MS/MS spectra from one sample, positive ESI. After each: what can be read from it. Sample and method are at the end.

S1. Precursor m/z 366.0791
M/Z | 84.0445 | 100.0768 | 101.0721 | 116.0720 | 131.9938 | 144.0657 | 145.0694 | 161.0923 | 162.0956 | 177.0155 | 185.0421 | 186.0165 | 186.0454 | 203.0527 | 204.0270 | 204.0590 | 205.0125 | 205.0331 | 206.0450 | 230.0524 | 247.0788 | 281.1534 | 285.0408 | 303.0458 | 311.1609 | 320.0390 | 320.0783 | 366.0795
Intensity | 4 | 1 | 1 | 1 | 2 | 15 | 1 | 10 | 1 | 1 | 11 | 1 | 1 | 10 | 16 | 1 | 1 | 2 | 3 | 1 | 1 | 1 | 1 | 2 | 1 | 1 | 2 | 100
Ion C14H17NNaO9+, likely [M+Na]+ of C14H17NO9; structure open. A better scan would help confirm this. RT 43 s.
Peak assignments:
  84.0445 C4H6NO+
  131.9938 C3H2NO5+
  144.0657 C6H10NO3+
  177.0155 C7H6NaO4+
  185.0421 C6H10NaO5+
  186.0165 C8H5NNaO3+
  203.0527 C6H12NaO6+
  204.0270 C8H7NNaO4+
  206.0450 C10H8NO4+
  303.0458 C13H12NaO7+ loss of CH5NO2
  320.0390 C12H11NNaO8+ loss of C2H6O
  366.0795 precursor

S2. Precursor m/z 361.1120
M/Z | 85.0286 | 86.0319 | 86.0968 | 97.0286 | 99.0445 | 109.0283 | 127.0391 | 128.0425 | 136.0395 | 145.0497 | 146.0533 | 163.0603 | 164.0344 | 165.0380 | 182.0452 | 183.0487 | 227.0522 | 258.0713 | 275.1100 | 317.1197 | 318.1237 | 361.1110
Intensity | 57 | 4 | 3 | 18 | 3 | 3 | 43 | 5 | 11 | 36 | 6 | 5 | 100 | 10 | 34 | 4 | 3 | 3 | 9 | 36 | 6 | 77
Ion C13H22NaO10+, likely [M+Na]+ of C13H22O10; structure open. RT 42 s.
Peak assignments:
  85.0286 C4H5O2+
  97.0286 C5H5O2+
  127.0391 C6H7O3+
  145.0497 C6H9O4+
  163.0603 C6H11O5+
  275.1100 C10H20NaO7+ loss of C3H2O3
  317.1197 C12H22NaO8+ loss of CO2
  361.1110 precursor

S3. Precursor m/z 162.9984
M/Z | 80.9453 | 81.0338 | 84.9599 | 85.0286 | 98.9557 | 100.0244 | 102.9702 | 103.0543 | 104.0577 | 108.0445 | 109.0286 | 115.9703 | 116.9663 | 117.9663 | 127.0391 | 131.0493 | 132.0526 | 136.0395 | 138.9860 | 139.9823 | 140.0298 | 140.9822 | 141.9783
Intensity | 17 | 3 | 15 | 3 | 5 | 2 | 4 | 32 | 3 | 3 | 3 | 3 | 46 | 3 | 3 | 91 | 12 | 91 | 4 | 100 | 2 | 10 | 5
Likely inorganic or metal-containing ion. A better scan would help confirm this. RT 40 s.

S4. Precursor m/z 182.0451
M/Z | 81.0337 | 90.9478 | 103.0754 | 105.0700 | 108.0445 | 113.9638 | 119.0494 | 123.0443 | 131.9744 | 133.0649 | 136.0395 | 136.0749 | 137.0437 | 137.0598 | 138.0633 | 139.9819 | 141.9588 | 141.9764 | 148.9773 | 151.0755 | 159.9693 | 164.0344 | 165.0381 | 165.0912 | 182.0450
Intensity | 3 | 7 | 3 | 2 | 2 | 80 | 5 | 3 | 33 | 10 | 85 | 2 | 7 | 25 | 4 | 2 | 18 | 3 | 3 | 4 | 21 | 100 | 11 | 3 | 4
[M+H]+ of C8H7NO4; probably DIBOA, O=C1C(O)Oc2ccccc2N1O or a near isomer. Much of the strong signal is not assigned to this ion. RT 43 s.

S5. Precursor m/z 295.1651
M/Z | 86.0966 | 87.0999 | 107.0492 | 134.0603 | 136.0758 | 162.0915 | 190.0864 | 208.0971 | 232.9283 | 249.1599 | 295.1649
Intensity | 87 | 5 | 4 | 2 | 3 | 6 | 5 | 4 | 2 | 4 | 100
Tentatively Ile-Tyr, CCC(C)C(N)C(=O)NC(Cc1ccc(O)cc1)C(=O)O or a related isomer (C15H22N2O4, [M+H]+). Likely class: Carboxylic acids and derivatives. RT 44 s.
Peak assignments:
  86.0966 C5H12N+
  107.0492 C7H7O+
  162.0915 C10H12NO+
  190.0864 C11H12NO2+
  208.0971 C11H14NO3+ loss of C4H9NO
  249.1599 C14H21N2O2+ loss of CH2O2
  295.1649 precursor
Possible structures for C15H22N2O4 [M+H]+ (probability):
  H-Leu-Tyr-OH, CC(C)CC(N)C(=O)NC(Cc1ccc(O)cc1)C(=O)O, p=0.15
  Ile-Tyr, CCC(C)C(N)C(=O)NC(Cc1ccc(O)cc1)C(=O)O, p=0.05
  something else, p=0.80

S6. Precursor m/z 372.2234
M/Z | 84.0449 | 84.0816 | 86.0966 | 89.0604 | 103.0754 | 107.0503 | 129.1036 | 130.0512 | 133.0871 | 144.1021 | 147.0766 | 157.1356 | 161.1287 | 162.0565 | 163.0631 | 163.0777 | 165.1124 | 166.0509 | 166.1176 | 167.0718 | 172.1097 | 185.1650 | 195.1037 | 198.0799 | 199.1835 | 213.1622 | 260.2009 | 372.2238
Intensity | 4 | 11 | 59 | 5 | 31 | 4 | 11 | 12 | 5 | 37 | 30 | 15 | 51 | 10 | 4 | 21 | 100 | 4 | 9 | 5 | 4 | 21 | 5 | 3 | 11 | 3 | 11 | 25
Small ions: 89.0604 C4H9O2+, 86.0966 C5H12N+, 84.0816 C5H10N+. RT 39 s.

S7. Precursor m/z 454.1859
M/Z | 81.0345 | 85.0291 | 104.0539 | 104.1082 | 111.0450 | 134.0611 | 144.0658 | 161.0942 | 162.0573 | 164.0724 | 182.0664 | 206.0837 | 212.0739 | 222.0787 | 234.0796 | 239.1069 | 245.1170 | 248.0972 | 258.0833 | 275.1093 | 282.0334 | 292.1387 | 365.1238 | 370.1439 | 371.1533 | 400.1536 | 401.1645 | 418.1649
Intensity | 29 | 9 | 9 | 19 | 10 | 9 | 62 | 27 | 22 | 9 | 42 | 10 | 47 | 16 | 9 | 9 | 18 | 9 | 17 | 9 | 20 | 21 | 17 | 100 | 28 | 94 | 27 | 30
Mass differences fit 2 H2O to 418.1649, 3 H2O to 400.1536. Small ions: 144.0658 C6H10NO3+, 111.0450 C6H7O2+, 85.0291 C4H5O2+, 81.0345 C5H5O+. RT 40 s.

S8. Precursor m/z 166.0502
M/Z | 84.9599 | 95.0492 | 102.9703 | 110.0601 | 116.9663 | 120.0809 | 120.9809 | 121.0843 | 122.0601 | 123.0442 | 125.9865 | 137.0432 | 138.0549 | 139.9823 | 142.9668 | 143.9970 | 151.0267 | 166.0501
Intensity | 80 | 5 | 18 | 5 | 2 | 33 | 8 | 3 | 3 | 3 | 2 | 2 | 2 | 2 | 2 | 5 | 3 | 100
Ion formula probably C8H8NO3+. A better scan would help confirm this. Much of the strong signal is not assigned to this ion. RT 44 s.

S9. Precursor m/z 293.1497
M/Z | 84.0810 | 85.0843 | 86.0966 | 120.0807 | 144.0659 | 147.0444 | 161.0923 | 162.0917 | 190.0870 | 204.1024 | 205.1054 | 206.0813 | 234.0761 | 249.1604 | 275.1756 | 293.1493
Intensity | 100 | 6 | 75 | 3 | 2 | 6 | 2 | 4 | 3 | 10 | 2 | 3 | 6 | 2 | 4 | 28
Ion C15H21N2O4+, likely [M+H]+ of C15H20N2O4; structure open. Likely class: Carboxylic acids and derivatives. RT 39 s.
Peak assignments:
  84.0810 C5H10N+
  86.0966 C5H12N+
  147.0444 C9H7O2+
  204.1024 C12H14NO2+ loss of C3H7NO2
  234.0761 C12H12NO4+ loss of C3H9N
  293.1493 precursor

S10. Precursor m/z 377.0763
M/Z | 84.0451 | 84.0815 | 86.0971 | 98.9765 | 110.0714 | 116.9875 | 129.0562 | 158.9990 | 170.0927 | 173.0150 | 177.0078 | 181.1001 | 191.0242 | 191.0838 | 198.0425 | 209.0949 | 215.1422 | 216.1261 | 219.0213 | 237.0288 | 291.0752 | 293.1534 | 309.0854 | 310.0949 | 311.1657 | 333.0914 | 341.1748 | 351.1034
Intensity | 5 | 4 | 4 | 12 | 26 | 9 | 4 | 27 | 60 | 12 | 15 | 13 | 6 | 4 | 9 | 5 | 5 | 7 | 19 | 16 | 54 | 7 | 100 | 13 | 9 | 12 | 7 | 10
Formula candidates: C12H17N4O8S+, score 0.13. Mass differences fit C3H2O3 to 291.0752. RT 40 s.

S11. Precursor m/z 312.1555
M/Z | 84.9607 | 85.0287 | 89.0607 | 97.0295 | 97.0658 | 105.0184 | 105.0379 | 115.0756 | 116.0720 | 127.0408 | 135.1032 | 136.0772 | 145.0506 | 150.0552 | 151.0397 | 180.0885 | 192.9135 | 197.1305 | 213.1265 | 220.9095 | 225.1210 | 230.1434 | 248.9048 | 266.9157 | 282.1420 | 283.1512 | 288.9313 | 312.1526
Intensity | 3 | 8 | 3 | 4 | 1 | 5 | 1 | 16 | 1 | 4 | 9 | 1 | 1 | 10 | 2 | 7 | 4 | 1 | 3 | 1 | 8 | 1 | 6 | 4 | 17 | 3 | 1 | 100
Small ions: 105.0184 C3H5O4+, 97.0658 C6H9O+, 97.0295 C5H5O2+, 89.0607 C4H9O2+, 85.0287 C4H5O2+. RT 41 s.

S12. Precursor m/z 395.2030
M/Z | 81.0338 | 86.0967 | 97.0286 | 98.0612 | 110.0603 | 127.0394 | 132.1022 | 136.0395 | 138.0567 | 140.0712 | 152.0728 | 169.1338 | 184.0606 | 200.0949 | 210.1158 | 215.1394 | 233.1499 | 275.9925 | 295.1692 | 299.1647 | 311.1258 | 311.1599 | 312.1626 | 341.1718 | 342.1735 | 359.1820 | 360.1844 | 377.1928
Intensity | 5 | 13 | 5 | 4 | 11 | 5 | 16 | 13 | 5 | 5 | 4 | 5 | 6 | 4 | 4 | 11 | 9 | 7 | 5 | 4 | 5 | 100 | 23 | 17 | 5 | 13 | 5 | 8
Ion C16H31N2O9+, likely [M+H]+ of C16H30N2O9; structure open. Likely class: Carboxylic acids and derivatives. RT 39 s.
Peak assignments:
  81.0338 C5H5O+
  86.0967 C5H12N+
  97.0286 C5H5O2+
  110.0603 C6H8NO+
  127.0394 C6H7O3+
  132.1022 C6H14NO2+
  136.0395 C7H6NO2+
  140.0712 C7H10NO2+
  169.1338 C9H17N2O+
  184.0606 C8H10NO4+
  215.1394 C10H19N2O3+
  233.1499 C10H21N2O4+
  311.1258 C14H19N2O6+ loss of C2H12O3
  311.1599 C15H23N2O5+ loss of CH8O4
  341.1718 C16H25N2O6+ loss of 3 H2O
  359.1820 C16H27N2O7+ loss of 2 H2O
  377.1928 C16H29N2O8+ loss of H2O

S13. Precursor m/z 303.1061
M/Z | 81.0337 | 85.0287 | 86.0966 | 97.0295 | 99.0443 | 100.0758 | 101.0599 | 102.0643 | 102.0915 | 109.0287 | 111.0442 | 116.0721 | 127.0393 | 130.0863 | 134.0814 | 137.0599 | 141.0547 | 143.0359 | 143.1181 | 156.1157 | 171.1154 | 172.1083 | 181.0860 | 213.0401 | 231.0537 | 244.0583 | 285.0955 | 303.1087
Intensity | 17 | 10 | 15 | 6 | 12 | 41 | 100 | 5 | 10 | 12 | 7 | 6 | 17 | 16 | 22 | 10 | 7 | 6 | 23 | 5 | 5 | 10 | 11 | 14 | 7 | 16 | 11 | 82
Mass differences fit H2O to 285.0955. Small ions: 134.0814 C5H12NO3+, 97.0295 C5H5O2+, 86.0966 C5H12N+, 85.0287 C4H5O2+. RT 39 s.

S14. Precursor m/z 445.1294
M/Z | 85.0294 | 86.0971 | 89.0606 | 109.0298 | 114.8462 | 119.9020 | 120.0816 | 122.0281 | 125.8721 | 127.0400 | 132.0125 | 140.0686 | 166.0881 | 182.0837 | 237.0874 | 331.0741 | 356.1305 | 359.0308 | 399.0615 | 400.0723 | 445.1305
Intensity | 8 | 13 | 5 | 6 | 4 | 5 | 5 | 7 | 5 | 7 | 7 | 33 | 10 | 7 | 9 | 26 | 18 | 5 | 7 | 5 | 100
Mass differences fit C2H7N to 400.0723. Small ions: 127.0400 C6H7O3+, 120.0816 C8H10N+, 89.0606 C4H9O2+, 86.0971 C5H12N+, 85.0294 C4H5O2+. RT 38 s.

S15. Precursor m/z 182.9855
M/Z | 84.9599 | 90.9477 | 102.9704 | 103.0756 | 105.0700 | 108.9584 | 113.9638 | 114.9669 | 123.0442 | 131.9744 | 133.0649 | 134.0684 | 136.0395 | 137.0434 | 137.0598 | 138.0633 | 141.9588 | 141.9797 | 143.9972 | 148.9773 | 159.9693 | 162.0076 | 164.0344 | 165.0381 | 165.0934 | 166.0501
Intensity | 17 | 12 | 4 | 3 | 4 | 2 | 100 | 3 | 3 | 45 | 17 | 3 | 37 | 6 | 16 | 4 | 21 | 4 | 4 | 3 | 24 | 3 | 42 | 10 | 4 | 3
Likely inorganic or metal-containing ion. RT 41 s.

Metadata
Organism or sample type: Zea mays
Acquired on: Q-Exactive
Preparation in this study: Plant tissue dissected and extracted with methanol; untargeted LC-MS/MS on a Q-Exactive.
Treatment: untreated control
Extract: methanol
Material: corn plant tissue
Project: Corn-Bacillus Interaction V
